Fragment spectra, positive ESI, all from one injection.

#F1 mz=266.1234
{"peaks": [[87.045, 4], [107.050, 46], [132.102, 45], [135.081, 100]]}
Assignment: Candidate ion formulas, none certain: C10H20NO7+ (score 0.51, explains 100%). Under C10H20NO7+: fragment formulas: 135.081 C9H11O+, 107.050 C7H7O+, 87.045 C4H7O2+. Observed at 7.8 min.

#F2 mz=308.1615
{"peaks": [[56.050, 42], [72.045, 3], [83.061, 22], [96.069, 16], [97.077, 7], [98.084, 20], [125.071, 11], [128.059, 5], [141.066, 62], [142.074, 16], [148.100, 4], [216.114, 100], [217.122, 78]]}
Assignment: Candidate ion formulas, none certain: C15H22N3O4+ (score 0.79, explains 98%). The first would be C15H21N3O4 as [M+H]+. Under C15H22N3O4+: fragment formulas: 216.114 C12H14N3O+, 141.066 C6H9N2O2+, 125.071 C6H9N2O+, 97.077 C5H9N2+, 83.061 C4H7N2+, 56.050 C3H6N+. Observed at 7.8 min.

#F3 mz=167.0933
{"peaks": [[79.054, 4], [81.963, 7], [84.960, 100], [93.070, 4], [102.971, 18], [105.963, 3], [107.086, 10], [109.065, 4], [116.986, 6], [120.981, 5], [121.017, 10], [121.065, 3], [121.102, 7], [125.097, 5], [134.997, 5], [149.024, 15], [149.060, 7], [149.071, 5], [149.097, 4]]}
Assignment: Small ions: 121.102 C9H13+, 107.086 C8H11+. Observed at 7.9 min.

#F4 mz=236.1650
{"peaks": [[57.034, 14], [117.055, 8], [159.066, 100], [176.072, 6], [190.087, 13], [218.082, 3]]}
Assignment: Small ions: 57.034 C3H5O+. Observed at 7.9 min.

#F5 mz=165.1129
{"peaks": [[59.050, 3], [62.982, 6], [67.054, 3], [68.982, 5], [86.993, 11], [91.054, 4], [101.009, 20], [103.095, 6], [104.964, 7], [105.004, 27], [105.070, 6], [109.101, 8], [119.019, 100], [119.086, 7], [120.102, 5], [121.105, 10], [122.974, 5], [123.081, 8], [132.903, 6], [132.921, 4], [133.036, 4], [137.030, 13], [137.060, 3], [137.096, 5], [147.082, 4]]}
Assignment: Tentative composition C7H17O4+. The call may need more than this one scan. Much of the strong signal is not assigned to this ion. Observed at 7.9 min.

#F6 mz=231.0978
{"peaks": [[53.080, 17], [60.081, 25, "C3H10N+"], [69.070, 23, "C5H9+"], [84.081, 62, "C5H10N+"], [84.960, 16], [87.044, 22, "C4H7O2+"], [95.050, 22, "C6H7O+"], [113.035, 31, "C4H5N2O2+"], [126.092, 48, "C7H12NO+"], [127.087, 40, "C6H11N2O+"], [128.954, 100], [130.087, 90, "C6H12NO2+"], [141.001, 87], [158.027, 70], [172.097, 33, "C8H14NO3+ loss of CHNO2"], [200.157, 19], [214.149, 21]]}
Assignment: Composition C9H15N2O5+; not identified further. This scan alone may not settle the call. (p = 0.94). Observed at 7.9 min.

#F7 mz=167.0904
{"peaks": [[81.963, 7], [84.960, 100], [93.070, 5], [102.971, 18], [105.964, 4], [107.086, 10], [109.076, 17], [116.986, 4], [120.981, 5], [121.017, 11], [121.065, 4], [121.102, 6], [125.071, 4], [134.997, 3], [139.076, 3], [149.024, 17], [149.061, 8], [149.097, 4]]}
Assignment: Small ions: 121.102 C9H13+, 107.086 C8H11+. Observed at 8.0 min.

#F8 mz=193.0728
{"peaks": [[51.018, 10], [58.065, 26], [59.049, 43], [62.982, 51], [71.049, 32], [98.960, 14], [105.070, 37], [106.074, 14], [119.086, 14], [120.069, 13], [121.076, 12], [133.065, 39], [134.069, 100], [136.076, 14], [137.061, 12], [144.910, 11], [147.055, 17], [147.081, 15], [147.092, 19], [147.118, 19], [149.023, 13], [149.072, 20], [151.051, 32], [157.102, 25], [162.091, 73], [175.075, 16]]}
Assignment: Small ions: 149.023 C8H5O3+, 147.055 C8H7N2O+, 137.061 C8H9O2+, 136.076 C8H10NO+, 133.065 C9H9O+, 121.076 C7H9N2+, 119.086 C9H11+, 71.049 C4H7O+, 59.049 C3H7O+, 58.065 C3H8N+. Observed at 8.0 min.

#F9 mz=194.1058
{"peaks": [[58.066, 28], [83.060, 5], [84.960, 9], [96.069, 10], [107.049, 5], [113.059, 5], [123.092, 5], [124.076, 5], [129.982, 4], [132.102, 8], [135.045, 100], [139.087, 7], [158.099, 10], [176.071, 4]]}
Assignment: Small ions: 139.087 C7H11N2O+, 124.076 C7H10NO+, 123.092 C7H11N2+, 58.066 C3H8N+. Observed at 8.0 min.

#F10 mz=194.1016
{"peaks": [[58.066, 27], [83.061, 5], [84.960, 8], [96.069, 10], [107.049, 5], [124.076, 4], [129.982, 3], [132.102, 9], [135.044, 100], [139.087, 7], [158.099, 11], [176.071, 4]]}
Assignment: Small ions: 132.102 C6H14NO2+, 83.061 C4H7N2+, 58.066 C3H8N+. Observed at 8.1 min.

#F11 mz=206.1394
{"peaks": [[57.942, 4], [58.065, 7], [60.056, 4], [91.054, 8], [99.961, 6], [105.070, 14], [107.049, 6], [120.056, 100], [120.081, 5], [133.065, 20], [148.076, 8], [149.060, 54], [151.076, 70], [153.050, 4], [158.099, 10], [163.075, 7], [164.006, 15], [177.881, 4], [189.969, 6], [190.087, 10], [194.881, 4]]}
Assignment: Small ions: 120.056 C6H6N3+, 58.065 C3H8N+. Observed at 8.1 min.

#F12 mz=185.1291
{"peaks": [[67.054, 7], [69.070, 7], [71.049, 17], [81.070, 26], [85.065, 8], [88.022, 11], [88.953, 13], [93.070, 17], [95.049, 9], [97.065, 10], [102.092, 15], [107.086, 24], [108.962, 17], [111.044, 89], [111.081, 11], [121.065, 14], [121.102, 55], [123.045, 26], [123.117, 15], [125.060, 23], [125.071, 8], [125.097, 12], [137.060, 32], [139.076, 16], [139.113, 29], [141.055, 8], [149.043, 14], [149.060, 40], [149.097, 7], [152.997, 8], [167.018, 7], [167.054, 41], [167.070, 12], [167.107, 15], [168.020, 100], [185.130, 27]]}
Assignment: Tentative composition C9H17N2O2+. Observed at 8.1 min.

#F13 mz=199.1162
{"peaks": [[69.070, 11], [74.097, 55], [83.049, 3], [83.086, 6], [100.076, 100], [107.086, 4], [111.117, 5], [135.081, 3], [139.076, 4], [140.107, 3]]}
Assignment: Small ions: 100.076 C5H10NO+, 83.086 C6H11+, 74.097 C4H12N+, 69.070 C5H9+. Observed at 8.2 min.

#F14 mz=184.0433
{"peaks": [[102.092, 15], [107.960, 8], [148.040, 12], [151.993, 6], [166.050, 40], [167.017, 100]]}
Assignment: Precursor loses NH3 to 167.017. Observed at 8.2 min.

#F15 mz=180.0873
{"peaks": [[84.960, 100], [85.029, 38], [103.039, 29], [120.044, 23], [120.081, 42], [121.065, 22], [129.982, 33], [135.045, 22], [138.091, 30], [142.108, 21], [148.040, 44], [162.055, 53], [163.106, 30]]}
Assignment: Small ions: 103.039 C4H7O3+. Observed at 8.2 min.

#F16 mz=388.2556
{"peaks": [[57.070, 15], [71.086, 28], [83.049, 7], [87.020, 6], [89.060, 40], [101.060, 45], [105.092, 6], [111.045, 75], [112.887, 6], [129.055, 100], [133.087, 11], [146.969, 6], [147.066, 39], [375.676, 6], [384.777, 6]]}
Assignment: Reads as magnesium adduct ion (MgC18H38NO6+). (p = 0.58). Observed at 8.3 min.

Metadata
Mass spectrometer: Q Exactive
Preparation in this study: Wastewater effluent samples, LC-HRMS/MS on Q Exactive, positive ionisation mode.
Material: wastewater effluent
Method: positive mode LC-MS/MS Q Exactive
Data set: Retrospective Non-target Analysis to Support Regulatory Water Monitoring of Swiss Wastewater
